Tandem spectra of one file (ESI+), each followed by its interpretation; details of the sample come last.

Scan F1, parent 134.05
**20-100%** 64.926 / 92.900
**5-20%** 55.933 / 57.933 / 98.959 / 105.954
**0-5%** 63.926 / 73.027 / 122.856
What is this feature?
Reads as inorganic or metal-containing ion. Observed at 19.5 min.

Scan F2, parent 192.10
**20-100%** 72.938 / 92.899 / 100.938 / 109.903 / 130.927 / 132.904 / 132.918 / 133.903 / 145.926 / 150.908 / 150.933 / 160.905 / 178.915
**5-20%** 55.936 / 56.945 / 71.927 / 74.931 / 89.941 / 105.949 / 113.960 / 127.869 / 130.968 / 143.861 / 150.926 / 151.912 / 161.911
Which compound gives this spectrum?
Reads as inorganic or metal-containing ion. Observed at 19.5 min.

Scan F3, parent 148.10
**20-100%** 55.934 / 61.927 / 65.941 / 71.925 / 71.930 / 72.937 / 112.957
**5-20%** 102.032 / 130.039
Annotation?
Reads as inorganic or metal-containing ion. This scan alone may not settle the call. Observed at 19.5 min.

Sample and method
Instrument: ABI Sciex 5600 TripleTOF
Preparation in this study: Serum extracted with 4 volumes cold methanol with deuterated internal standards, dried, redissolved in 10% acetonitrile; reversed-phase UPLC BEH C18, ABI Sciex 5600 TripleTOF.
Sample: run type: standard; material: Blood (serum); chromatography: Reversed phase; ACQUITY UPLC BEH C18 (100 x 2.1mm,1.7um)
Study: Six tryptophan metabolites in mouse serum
